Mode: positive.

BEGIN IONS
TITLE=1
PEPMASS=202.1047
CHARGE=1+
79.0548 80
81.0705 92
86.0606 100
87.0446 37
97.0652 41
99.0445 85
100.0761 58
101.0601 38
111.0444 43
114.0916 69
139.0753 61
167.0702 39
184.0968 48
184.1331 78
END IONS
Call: Formula candidates: C7H17NNaO4+ 0.13. Retention 0.8 min.

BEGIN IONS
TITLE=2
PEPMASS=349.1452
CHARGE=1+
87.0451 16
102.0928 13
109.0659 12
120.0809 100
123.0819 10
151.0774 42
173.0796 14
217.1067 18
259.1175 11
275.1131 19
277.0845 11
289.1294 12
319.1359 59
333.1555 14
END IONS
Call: Losses from the precursor: CH2O to 319.1359. Fragments with one fitting formula: 120.0809 C8H10N+, 87.0451 C4H7O2+. Retention 1.2 min.

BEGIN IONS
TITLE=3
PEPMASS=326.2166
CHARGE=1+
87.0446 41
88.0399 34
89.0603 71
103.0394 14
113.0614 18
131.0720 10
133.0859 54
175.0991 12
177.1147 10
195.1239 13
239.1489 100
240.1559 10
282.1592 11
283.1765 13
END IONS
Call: Fragments with one fitting formula: 89.0603 C4H9O2+, 88.0399 C3H6NO2+, 87.0446 C4H7O2+. Formula candidates: C14H32NO7+ 0.69. Retention 1.3 min.

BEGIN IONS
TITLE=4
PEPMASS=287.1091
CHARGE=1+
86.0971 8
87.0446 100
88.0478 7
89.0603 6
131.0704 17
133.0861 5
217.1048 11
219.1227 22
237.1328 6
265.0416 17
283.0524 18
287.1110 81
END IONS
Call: Best ion formula, uncertain: C11H20NaO7+. Retention 1.3 min.

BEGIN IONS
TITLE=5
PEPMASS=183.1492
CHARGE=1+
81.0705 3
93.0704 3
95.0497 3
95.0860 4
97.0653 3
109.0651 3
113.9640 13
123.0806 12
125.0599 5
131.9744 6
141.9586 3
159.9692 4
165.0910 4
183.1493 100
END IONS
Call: Fragments with one fitting formula: 109.0651 C7H9O+, 97.0653 C6H9O+, 95.0860 C7H11+. Retention 1.4 min.

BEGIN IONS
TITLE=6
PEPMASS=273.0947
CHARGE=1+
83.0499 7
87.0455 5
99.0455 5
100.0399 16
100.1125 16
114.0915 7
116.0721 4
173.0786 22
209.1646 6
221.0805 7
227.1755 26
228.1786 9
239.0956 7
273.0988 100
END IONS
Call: Fragments with one fitting formula: 100.0399 C4H6NO2+, 83.0499 C5H7O+. Retention 1.4 min.

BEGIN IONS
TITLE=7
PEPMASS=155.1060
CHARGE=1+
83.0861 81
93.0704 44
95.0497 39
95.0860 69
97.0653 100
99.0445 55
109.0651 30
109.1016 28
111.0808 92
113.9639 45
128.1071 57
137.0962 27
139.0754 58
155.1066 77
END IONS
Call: Losses from the precursor: CH2O2 to 109.1016, C2H6O to 109.0651, C4H8 to 99.0445, C2H4O2 to 95.0860. Fragments with one fitting formula: 111.0808 C7H11O+, 97.0653 C6H9O+, 83.0861 C6H11+. Retention 1.6 min.

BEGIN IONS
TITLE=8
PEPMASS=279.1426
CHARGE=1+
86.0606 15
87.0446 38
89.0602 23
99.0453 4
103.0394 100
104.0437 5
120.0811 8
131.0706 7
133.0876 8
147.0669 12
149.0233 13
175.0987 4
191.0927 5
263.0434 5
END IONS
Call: Best ion formula, uncertain: C12H23O7+. A better scan would help confirm this. Retention 1.6 min.
Possible structures for C12H22O7 [M+H]+ (probability): 1,4,7,10,13,16-hexaoxacyclooctadecan-2-one, O=C1COCCOCCOCCOCCOCCO1 0.13; not listed 0.87

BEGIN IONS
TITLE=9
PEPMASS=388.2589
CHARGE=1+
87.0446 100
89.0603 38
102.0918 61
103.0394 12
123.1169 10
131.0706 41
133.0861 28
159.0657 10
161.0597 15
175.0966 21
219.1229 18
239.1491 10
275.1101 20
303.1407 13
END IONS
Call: Fragments with one fitting formula: 131.0706 C6H11O3+, 102.0918 C5H12NO+, 87.0446 C4H7O2+. Retention 1.7 min.

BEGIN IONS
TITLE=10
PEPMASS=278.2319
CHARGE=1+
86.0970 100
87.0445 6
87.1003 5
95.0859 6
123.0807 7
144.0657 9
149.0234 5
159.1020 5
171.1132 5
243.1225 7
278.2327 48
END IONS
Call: Fragments with one fitting formula: 86.0970 C5H12N+. Formula candidates: C14H32NO4+ 0.40. Retention 2.1 min.

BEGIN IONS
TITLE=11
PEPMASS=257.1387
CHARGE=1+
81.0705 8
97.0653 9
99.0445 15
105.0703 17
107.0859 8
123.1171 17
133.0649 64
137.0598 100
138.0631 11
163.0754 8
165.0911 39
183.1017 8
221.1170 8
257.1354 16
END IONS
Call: [M+H]+ of C13H20O5; best candidate, uncertain: 2-[4-(3-Hydroxypropyl)-2-methoxyphenoxy]-1,3-propanediol, COc1cc(CCCO)ccc1OC(CO)CO. Retention 2.1 min.
Possible structures for C13H20O5 [M+H]+ (probability): 2-[4-(3-Hydroxypropyl)-2-methoxyphenoxy]-1,3-propanediol, COc1cc(CCCO)ccc1OC(CO)CO 0.57; not listed 0.43

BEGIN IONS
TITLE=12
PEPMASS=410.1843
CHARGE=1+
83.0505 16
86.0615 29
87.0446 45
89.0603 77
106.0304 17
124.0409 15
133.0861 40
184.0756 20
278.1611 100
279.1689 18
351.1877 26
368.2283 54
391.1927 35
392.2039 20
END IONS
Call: Fragments with one fitting formula: 89.0603 C4H9O2+, 87.0446 C4H7O2+. Retention 2.1 min.

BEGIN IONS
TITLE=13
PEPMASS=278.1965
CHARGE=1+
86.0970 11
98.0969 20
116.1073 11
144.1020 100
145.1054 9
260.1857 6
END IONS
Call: Best ion formula, uncertain: C13H28NO5+. Another ion of the same compound would help confirm this. Retention 2.2 min.

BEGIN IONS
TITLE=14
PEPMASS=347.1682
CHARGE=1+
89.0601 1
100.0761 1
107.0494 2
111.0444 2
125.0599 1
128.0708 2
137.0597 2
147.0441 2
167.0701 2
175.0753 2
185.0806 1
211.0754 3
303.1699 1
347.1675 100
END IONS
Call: Ion formula C14H28NaO8+; adduct and structure open. Another ion of the same compound would help confirm this. Retention 2.2 min.

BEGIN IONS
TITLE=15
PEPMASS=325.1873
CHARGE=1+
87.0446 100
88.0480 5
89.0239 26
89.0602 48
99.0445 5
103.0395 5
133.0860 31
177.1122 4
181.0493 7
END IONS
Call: Fragments with one fitting formula: 89.0602 C4H9O2+, 89.0239 C3H5O3+, 87.0446 C4H7O2+. Formula candidates: C15H25N4O4+ 0.39. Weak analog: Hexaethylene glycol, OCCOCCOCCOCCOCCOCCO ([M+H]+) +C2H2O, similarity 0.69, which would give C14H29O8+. Retention 2.2 min.

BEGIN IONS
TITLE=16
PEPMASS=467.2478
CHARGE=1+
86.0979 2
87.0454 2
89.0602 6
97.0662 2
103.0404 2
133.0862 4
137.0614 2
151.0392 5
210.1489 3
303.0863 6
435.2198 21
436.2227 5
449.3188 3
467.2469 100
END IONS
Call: Fragments with one fitting formula: 89.0602 C4H9O2+. Retention 2.3 min.

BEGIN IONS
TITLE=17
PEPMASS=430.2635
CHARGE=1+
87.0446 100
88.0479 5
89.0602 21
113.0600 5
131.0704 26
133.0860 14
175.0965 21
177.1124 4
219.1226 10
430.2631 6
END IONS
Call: Best ion formula, uncertain: C18H40NO10+. Retention 2.3 min.

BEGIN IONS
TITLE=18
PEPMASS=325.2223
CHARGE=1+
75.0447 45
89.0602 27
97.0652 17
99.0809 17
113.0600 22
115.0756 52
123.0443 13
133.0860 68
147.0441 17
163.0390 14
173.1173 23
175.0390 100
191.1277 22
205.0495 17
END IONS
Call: Ion C15H33O7+, likely [M+H]+ of C15H32O7; structure open. A better scan would help confirm this. Retention 2.4 min.

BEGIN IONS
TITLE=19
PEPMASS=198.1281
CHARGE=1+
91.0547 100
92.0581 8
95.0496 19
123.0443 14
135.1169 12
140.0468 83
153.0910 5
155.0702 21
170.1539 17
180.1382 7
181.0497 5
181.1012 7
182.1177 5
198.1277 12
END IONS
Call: Ion formula C14H16N+; adduct and structure open. Much of the strong signal is not assigned to this ion. Retention 2.5 min.

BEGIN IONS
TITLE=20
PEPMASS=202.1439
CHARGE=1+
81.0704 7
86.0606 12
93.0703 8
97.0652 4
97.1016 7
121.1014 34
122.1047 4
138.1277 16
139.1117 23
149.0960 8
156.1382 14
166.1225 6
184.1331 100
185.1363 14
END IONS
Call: Losses from the precursor: H2O to 184.1331, CH2O2 to 156.1382, CH2O2 + H2O to 138.1277. [M+H]+ of C10H19NO3; best candidate, uncertain: 10-amino-10-oxodecanoic acid, NC(=O)CCCCCCCCC(=O)O. Retention 2.6 min.
Possible structures for C10H19NO3 [M+H]+ (probability): 10-amino-10-oxodecanoic acid, NC(=O)CCCCCCCCC(=O)O 0.61; 8-amino-3,6-dimethyl-8-oxooctanoic acid, CC(CCC(C)CC(=O)O)CC(N)=O 0.08; not listed 0.31

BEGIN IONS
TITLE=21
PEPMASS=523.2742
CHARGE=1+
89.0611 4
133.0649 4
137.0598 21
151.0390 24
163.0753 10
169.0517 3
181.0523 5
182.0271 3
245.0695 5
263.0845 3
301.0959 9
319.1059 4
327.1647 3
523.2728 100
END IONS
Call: Ion C22H44NaO12+, likely [M+Na]+ of C22H44O12; structure open. Likely class: Carboxylic acids and derivatives. Another ion of the same compound would help confirm this. Retention 2.7 min.

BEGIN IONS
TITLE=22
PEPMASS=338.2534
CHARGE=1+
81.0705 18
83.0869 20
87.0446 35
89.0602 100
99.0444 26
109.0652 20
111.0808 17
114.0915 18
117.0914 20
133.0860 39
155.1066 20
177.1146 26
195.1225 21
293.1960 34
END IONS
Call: Losses from the precursor: C2H7N to 293.1960. Best ion formula, uncertain: C16H36NO6+. Retention 2.8 min.

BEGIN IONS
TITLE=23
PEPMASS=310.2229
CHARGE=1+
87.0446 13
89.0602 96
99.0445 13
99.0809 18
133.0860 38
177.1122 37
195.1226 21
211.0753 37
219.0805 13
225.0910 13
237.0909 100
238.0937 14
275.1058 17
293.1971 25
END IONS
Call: Losses from the precursor: NH3 to 293.1971. Fragments with one fitting formula: 99.0809 C6H11O+, 89.0602 C4H9O2+, 87.0446 C4H7O2+. Retention 2.8 min.

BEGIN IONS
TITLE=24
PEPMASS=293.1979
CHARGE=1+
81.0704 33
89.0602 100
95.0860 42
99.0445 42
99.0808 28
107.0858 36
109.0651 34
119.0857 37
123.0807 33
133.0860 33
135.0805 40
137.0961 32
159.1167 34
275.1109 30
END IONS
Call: Fragments with one fitting formula: 119.0857 C9H11+, 95.0860 C7H11+, 89.0602 C4H9O2+. Retention 2.8 min.

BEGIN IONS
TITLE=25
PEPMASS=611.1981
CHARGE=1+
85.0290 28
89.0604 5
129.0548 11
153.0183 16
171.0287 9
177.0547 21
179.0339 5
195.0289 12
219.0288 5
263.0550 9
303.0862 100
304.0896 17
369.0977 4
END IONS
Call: Tentatively Hesperidin, COc1ccc(C2CC(=O)c3c(O)cc(OC4OC(COC5OC(C)C(O)C(O)C5O)C(O)C(O)C4O)cc3O2)cc1O or a related isomer (C28H34O15, [M+H]+). Likely class: Flavonoids. Retention 2.8 min.
Possible structures for C28H34O15 [M+H]+ (probability): Hesperidin, COc1ccc(C2CC(=O)c3c(O)cc(OC4OC(COC5OC(C)C(O)C(O)C5O)C(O)C(O)C4O)cc3O2)cc1O 0.51; Neohesperidin, COc1ccc(C2CC(=O)c3c(O)cc(OC4OC(CO)C(O)C(O)C4OC4OC(C)C(O)C(O)C4O)cc3O2)cc1O 0.15; not listed 0.34

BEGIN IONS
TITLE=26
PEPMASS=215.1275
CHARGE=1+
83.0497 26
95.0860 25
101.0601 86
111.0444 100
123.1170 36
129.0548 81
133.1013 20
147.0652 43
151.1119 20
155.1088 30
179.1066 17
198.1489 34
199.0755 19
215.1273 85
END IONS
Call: Losses from the precursor: 2 H2O to 179.1066, CH2O2 + H2O to 151.1119, C5H8 to 147.0652. Ion C11H19O4+, likely [M+H]+ of C11H18O4; structure open. Retention 2.8 min.

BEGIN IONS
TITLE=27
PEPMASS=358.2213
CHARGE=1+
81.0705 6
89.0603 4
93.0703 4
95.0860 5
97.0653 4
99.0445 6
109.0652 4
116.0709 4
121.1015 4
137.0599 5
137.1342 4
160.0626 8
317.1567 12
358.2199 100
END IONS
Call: Fragments with one fitting formula: 99.0445 C5H7O2+, 95.0860 C7H11+, 81.0705 C6H9+. Retention 2.9 min.

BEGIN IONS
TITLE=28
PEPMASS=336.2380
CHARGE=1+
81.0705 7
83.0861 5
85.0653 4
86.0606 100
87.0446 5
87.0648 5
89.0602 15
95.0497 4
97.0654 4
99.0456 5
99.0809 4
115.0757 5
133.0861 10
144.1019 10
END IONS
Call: Best ion formula, uncertain: C16H34NO6+. Retention 2.9 min.

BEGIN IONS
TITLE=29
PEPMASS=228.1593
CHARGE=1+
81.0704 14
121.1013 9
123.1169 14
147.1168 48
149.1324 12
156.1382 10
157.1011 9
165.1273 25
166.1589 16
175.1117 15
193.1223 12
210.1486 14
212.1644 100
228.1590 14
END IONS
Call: Losses from the precursor: H2O to 210.1486, H2O + NH3 to 193.1223. Ion formula C12H22NO3+; adduct and structure open. Retention 2.9 min.

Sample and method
Source given for the study: environmental samples
Acquired on: Q Exactive
Preparation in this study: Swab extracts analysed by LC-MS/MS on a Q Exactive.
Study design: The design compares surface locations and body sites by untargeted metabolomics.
Run details: material: car surface swab; area: back
Title: MS Human habitat Group 3
Tags: Human Habitats, Environmental Chemistry, GNPS, MS 2016
Accession: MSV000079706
